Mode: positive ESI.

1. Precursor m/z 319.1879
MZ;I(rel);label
125.0964;6;C8H13O+
149.0962;13;C10H13O+
165.0911;100;C10H13O2+
166.0945;11;
177.0911;10;C11H13O2+
189.0912;8;C12H13O2+
203.1069;24;C13H15O2+
209.1326;11;C16H17+
283.1686;21;C19H23O2+
301.1793;23;C19H25O3+
Assignment: Likely formula C19H26O4 ([M+H]+, ion C19H27O4+). Elutes at 262 s.
Ranked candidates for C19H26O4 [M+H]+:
- Cc1c(C)c2c(c(C)c1O)C=CC(C)(CCCC(C)C(=O)O)O2 (in silico) 0.12
- other 0.88

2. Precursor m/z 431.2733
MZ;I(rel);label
81.0700;3;C6H9+
95.0856;4;C7H11+
107.0856;3;C8H11+
145.1015;4;C11H13+
147.1170;3;C11H15+
159.1168;4;C12H15+
395.2946;3;
413.3057;12;
414.3093;4;
431.2769;100;C24H40NaO5+ precursor
Assignment: Likely formula C24H40O5 ([M+Na]+, ion C24H40NaO5+). A better scan would help confirm this. Elutes at 265 s.
Ranked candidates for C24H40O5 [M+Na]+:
- Muricholic acid, CC(CCC(=O)O)C1CCC2C3C(O)C(O)C4CC(O)CCC4(C)C3CCC12C 0.08
- 3alpha,11beta,12beta-Trihydroxy-5beta-cholan-24-oic Acid, CC(CCC(=O)O)C1CCC2C3CCC4CC(O)CCC4(C)C3C(O)C(O)C12C 0.04
- 1,3,12-Trihydroxycholan-24-oic acid, CC(CCC(=O)O)C1CCC2C3CCC4CC(O)CC(O)C4(C)C3CC(O)C12C 0.03
- other 0.85

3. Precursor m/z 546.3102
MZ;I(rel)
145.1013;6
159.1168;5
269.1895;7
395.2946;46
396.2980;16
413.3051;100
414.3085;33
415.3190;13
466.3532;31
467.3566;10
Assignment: Best ion formula, uncertain: C27H48NO8S+. A better scan would help confirm this. Elutes at 266 s.

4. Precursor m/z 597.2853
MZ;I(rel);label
126.0221;64;C2H8NO3S+
201.1641;16;C15H21+
208.0639;22;C7H14NO4S+
215.1794;12;C16H23+
337.2522;20;
339.2674;13;C24H35O+
462.2677;25;
463.2710;16;C23H43O7S+
464.2831;100;
465.2866;33;
Assignment: [M+NH4]+ of C26H45NO9S2; a weak lead is Taurochenodeoxycholic acid 3-sulfate, CC(CCC(=O)NCCS(=O)(=O)O)C1CCC2C3C(O)CC4CC(OS(=O)(=O)O)CCC4(C)C3CCC12C or something close to it. Elutes at 269 s.
Ranked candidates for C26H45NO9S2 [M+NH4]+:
- Taurochenodeoxycholic acid 3-sulfate, CC(CCC(=O)NCCS(=O)(=O)O)C1CCC2C3C(O)CC4CC(OS(=O)(=O)O)CCC4(C)C3CCC12C 0.18
- Taurochenodeoxycholic acid 7-sulfate, CC(CCC(=O)NCCS(=O)(=O)O)C1CCC2C3C(OS(=O)(=O)O)CC4CC(O)CCC4(C)C3CCC12C 0.04
- other 0.78

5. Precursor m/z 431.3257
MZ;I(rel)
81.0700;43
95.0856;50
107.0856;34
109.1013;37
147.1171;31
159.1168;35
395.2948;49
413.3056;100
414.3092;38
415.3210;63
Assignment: Low-mass fragments fit 159.1168 C12H15+, 147.1171 C11H15+, 109.1013 C8H13+, 107.0856 C8H11+, 95.0856 C7H11+, 81.0700 C6H9+. No formula scored well. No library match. Elutes at 269 s.

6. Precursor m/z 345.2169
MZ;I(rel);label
146.0603;24;C9H8NO+
147.0552;27;C8H7N2O+
206.0688;13;C10H10N2O3+•
207.0763;9;C10H11N2O3+
219.0766;17;C11H11N2O3+
228.0717;11;
284.2003;30;C19H26NO+
285.1957;100;C18H25N2O+
286.1991;22;
345.2173;94;C20H29N2O3+ precursor
Assignment: Likely formula C20H28N2O3 ([M+H]+, ion C20H29N2O3+). Elutes at 270 s.

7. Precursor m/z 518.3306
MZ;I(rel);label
81.0701;6;C6H9+
95.0855;7;C7H11+
107.0856;7;C8H11+
121.1013;6;C9H13+
126.0221;9;C2H8NO3S+
135.1169;6;C10H15+
168.1044;7;
449.2579;6;C25H39NO4S+•
467.2683;6;
518.3271;100;C30H48NO4S+ precursor
Assignment: Best ion formula, uncertain: C30H48NO4S+. Elutes at 271 s.

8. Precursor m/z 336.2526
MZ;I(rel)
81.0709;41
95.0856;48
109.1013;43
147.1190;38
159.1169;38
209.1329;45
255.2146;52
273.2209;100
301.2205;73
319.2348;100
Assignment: Composition C20H34NO3+; not identified further. Elutes at 271 s.

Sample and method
Source: Mus musculus
Mass spectrometer: Q-Exactive
Preparation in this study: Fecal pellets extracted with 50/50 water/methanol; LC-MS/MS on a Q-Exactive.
Dose: 4 weeks
Treatment: intermittent hypoxia (IHH)
Latitude and longitude as deposited: 32.84 N, 117.26 W
Setting: In chamber
Material: feces
Time: collection 3
Extract: 50/50 water/methanol
Cage: 10
Medium: high-fat diet
Genotype: LDLR knockout
Dataset: Mouse Fecal Metabolites
Tags: Mouse, Fecal, Feces
